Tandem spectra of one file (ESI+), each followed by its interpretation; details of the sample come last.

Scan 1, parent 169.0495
**MINOR (0-20%)** 81.0336 [C5H5O+ (loss of C3H4O3)] 110.0316 111.0075 111.0439 123.0804 125.0595 126.0311 [C6H6O3+•] 142.0579 154.0260 155.0340 [C7H7O4+ (loss of CH2)]
**MAJOR (20-100%)** 109.0284 [C6H5O2+ (loss of C2H4O2)] 141.0545 [C7H9O3+ (loss of CO)] 169.0495 [precursor]
Call: Likely formula C8H8O4 ([M+H]+, ion C8H9O4+). (p = 0.83). Retention 1.0 min.
Chance of each structure for C8H8O4 [M+H]+: 2,6-Dimethoxyquinone, COC1=CC(=O)C=C(OC)C1=O (0.30) | 2,5-Dimethoxy-1,4-benzoquinone, COC1=CC(=O)C(OC)=CC1=O (0.17) | 4,5-dimethoxycyclohexa-3,5-diene-1,2-dione, COC1=CC(=O)C(=O)C=C1OC (0.09) | 3,5-dimethoxycyclohexa-3,5-diene-1,2-dione, COC1=CC(=O)C(=O)C(OC)=C1 (0.05) | not listed (0.39)

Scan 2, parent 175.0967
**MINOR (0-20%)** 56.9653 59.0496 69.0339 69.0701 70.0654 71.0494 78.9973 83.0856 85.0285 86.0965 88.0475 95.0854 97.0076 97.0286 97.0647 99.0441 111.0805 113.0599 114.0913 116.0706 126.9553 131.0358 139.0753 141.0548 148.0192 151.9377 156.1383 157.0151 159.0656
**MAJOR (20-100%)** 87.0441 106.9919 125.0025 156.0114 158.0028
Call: Likely formula C8H14O4 ([M+H]+, ion C8H15O4+). Some main peaks are unassigned, so the spectrum may be mixed. Retention 0.8 min.

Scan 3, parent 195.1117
**MINOR (0-20%)** 58.0656 [C3H8N+] 71.0687 73.0287 [C3H5O2+] 89.0598 93.0699 [C7H9+] 98.0600 [C5H8NO+ (loss of C5H7NO)] 107.0702 113.9638 133.0859 135.0440 [C8H7O2+ (loss of C2H8N2)] 138.0660 149.0122 151.0965
**MAJOR (20-100%)** 70.0654 [C4H8N+] 195.1126 [precursor]
Call: Tentatively O=C1C2CCCN2C(=O)C2CCCN12 or a related isomer (C10H14N2O2, [M+H]+). (p = 0.60). Retention 0.9 min.
Chance of each structure for C10H14N2O2 [M+H]+: O=C1C2CCCN2C(=O)C2CCCN12 (0.60) | C=CCC1NC(=O)C2CCCN2C1=O (0.04) | not listed (0.36)

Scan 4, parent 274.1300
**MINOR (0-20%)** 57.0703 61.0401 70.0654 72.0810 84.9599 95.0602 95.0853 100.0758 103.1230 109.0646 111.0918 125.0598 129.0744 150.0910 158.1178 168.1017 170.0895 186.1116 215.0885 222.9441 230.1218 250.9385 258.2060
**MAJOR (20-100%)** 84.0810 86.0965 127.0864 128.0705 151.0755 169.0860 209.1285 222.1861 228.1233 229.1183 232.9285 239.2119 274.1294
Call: By mass alone: 158.1178 C8H16NO2+, 125.0598 C7H9O2+, 103.1230 C5H15N2+, 100.0758 C5H10NO+, 86.0965 C5H12N+, 84.0810 C5H10N+, 72.0810 C4H10N+, 70.0654 C4H8N+. Often a marker: 86.0965 (leucine or isoleucine immonium), 84.0810 (lysine or pipecolate immonium); isomers are possible. Candidate ion formulas, none certain: C12H20NO6+ (score 0.08, explains 59%). Retention 0.9 min.

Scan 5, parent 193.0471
**MINOR (0-20%)** 59.0496 [C3H7O+] 73.0286 [C3H5O2+] 87.0442 [C4H7O2+] 93.0700 95.0491 105.0338 105.0699 107.0492 107.9598 118.0461 119.0856 128.0191 132.0250 133.0647 133.1008 141.9700 142.9779 147.1160 148.0759 151.9770 161.0597 164.9845 167.0661 168.9782 170.0410 170.9728 176.0708 176.1078 179.0464 185.0645 193.0467 [precursor]
**MAJOR (20-100%)** 58.0656 135.0440 [C8H7O2+ (loss of H3NaO2)]
Call: Likely formula C8H10O4 ([M+Na]+, ion C8H10NaO4+). Another ion of the same compound would help confirm this. (p = 0.86). Retention 1.0 min.

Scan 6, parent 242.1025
**MINOR (0-20%)** 71.0495 [C4H7O+] 81.0701 [C6H9+] 84.9595 95.0855 [C7H11+] 97.0648 [C6H9O+] 101.0597 [C5H9O2+] 107.0492 [C7H7O+] 107.0859 [C8H11+] 109.0650 [C7H9O+] 113.0599 [C6H9O2+] 123.0802 [C8H11O+] 137.0595 [C8H9O2+] 165.0909 [C10H13O2+ (loss of CH3NO3)] 167.0708 [C9H11O3+ (loss of C2H5NO2)] 181.0497 [C9H9O4+ (loss of C2H7NO)] 183.1014 [C10H15O3+ (loss of CHNO2)] 198.0209 224.1643 225.0766 [C11H13O5+ (loss of NH3)]
**MAJOR (20-100%)** 70.0655 [C4H8N+] 87.0442 [C4H7O2+] 95.0492 [C6H7O+] 99.0441 [C5H7O2+] 112.0870 114.0660 156.9948 161.0596 [C10H9O2+ (loss of CH7NO3)] 175.0056 175.0961 [C8H15O4+ (loss of C3HNO)] 179.0705 [C10H11O3+ (loss of CH5NO2)] 201.0434 207.0655 [C11H11O4+ (loss of H2O + NH3)] 210.1242 218.9953 223.1437 242.1046 [precursor]
Call: Likely formula C11H15NO5 ([M+H]+, ion C11H16NO5+). A better scan would help confirm this. (p = 0.74). Retention 0.9 min.

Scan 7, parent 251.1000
**MINOR (0-20%)** 59.0496 [C3H7O+] 71.0496 [C4H7O+] 73.0285 [C3H5O2+] 81.0701 [C6H9+] 84.9601 87.0443 [C4H7O2+] 95.0857 [C7H11+] 97.0651 [C6H9O+] 102.0551 [C4H8NO2+] 104.1070 [C5H14NO+] 109.0651 [C7H9O+] 109.1013 [C8H13+] 119.0856 [C9H11+] 123.0807 [C8H11O+] 125.0960 [C8H13O+] 125.1381 127.1120 [C8H15O+] 132.1019 [C6H14NO2+] 136.0757 [C8H10NO+] 137.0461 137.0959 [C9H13O+] 141.0910 [C8H13O2+] 151.1122 155.1068 [C9H15O2+ (loss of CHN2NaO2)] 169.1227 179.1057 191.0692 197.1174 209.0784 [C9H14NaO4+ (loss of CH2N2)] 210.9513 214.9174 215.1278 228.9128 232.9300 233.0404
**MAJOR (20-100%)** 251.1005 [precursor]
Call: Ion formula probably C10H16N2NaO4+. Another ion of the same compound would help confirm this. (p = 0.71). Retention 0.9 min.

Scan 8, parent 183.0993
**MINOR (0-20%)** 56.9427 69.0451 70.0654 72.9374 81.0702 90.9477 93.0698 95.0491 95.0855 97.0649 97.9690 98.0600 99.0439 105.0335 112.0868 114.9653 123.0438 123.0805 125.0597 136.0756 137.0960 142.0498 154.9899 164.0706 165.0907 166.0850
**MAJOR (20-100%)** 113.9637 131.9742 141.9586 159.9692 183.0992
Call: The ion is C6H11N6O+. A better scan would help confirm this. Some main peaks are unassigned, so the spectrum may be mixed. Retention 1.0 min.

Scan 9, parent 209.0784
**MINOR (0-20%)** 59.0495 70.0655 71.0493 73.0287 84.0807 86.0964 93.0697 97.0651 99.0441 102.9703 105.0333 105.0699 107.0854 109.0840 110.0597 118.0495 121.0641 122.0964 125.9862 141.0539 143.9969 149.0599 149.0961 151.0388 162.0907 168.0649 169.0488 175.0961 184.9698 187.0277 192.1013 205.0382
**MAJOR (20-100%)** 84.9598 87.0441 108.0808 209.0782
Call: By mass alone: 118.0495 C4H8NO3+, 107.0854 C8H11+, 97.0651 C6H9O+, 93.0697 C7H9+, 87.0441 C4H7O2+, 73.0287 C3H5O2+, 71.0493 C4H7O+, 70.0655 C4H8N+, 59.0495 C3H7O+. Retention 1.0 min.

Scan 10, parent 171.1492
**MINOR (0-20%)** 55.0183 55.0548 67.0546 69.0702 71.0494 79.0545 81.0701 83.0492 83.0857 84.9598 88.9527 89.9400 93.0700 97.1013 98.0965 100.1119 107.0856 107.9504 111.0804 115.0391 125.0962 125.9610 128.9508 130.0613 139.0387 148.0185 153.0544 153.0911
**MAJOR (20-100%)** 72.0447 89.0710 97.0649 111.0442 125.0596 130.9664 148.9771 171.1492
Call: Ion formula probably C9H19N2O+. Some main peaks are unassigned, so the spectrum may be mixed. Retention 0.9 min.

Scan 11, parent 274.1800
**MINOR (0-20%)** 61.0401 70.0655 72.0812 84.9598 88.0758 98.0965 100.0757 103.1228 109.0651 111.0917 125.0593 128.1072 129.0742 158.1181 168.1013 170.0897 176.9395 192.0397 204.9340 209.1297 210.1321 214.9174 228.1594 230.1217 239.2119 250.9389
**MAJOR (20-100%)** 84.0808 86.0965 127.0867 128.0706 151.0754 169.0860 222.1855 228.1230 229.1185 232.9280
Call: Ion formula probably C17H24NO2+. Retention 0.9 min.

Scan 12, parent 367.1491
**MINOR (0-20%)** 65.0453 70.0651 [C4H8N+] 74.0965 [C4H12N+] 85.0285 [C4H5O2+] 90.9765 99.0440 [C5H7O2+] 130.0652 [C9H8N+] 132.0807 [C9H10N+] 146.0600 [C9H8NO+] 156.0808 [C11H10N+] 162.0382 202.0858 [C12H12NO2+] 218.0655 [C8H12NO6+] 219.1120 [C12H15N2O2+] 230.0807 [C13H12NO3+] 234.1349 271.1071 [C15H15N2O3+ (loss of C2H8O4)] 276.1200 331.1277 [C17H19N2O5+ (loss of 2 H2O)] 350.1434 367.1439
**MAJOR (20-100%)** 140.0681 188.0706 [C11H10NO2+] 229.0977 [C13H13N2O2+] 332.1126 [C17H18NO6+ (loss of H2O + NH3)] 349.1404 [C17H21N2O6+ (loss of H2O)]
Call: The ion is C17H23N2O7+. A better scan would help confirm this. (p = 0.93). Retention 0.9 min.

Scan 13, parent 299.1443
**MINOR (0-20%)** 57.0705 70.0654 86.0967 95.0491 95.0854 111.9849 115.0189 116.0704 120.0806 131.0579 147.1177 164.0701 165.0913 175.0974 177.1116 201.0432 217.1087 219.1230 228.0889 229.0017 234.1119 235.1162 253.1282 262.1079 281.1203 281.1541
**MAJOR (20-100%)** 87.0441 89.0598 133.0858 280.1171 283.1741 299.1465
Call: By mass alone: 116.0704 C5H10NO2+, 89.0598 C4H9O2+, 87.0441 C4H7O2+, 70.0654 C4H8N+. Often a marker: 89.0598 (polyethylene glycol unit), 70.0654 (proline immonium); isomers are possible. Retention 0.9 min.

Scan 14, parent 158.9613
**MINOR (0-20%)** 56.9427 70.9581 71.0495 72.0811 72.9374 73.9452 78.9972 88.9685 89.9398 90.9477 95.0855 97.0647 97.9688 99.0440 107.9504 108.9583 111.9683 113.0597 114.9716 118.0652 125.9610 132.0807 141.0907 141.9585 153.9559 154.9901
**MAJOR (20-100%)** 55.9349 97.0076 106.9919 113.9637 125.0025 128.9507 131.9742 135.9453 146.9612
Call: Reads as inorganic or metal-containing ion. (p = 0.80). Retention 1.0 min.

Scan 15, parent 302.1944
**MINOR (0-20%)** 55.0288 57.0209 57.0706 62.0605 70.0657 [C4H8N+] 81.0701 [C6H9+] 84.9594 85.0287 [C4H5O2+] 86.0966 [C5H12N+] 89.0599 [C4H9O2+] 95.0854 [C7H11+] 97.0647 99.0439 116.0709 [C5H10NO2+] 128.1074 139.0391 [C7H7O3+] 145.9467 147.0439 [C9H7O2+] 152.1974 157.0505 165.0548 [C9H9O3+] 169.8422 170.0816 173.0116 179.0707 181.0491 189.0449 193.0505 294.3126
**MAJOR (20-100%)** 89.0235 [C3H5O3+] 102.0914 [C5H12NO+] 123.0440 [C7H7O2+] 123.1168 [C9H15+] 137.0599 [C8H9O2+] 151.0390 [C8H7O3+] 302.1963 [precursor]
Call: [M+H]+ of C15H27NO5; best candidate, uncertain: CC1(C)CC(OC(=O)CCC(=O)O)CC(C)(C)N1CCO. (p = 0.68). Retention 0.9 min.
Chance of each structure for C15H27NO5 [M+H]+: CC1(C)CC(OC(=O)CCC(=O)O)CC(C)(C)N1CCO (0.68) | not listed (0.32)

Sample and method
Organism: Homo sapiens
Instrument: Q Exactive
Study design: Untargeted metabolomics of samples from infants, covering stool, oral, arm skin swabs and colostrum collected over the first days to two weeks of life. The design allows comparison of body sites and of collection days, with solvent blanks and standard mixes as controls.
Time: day 14
Method: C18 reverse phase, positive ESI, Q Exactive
Material: oral cavity swab
Extract: ethanol-water (9:1)
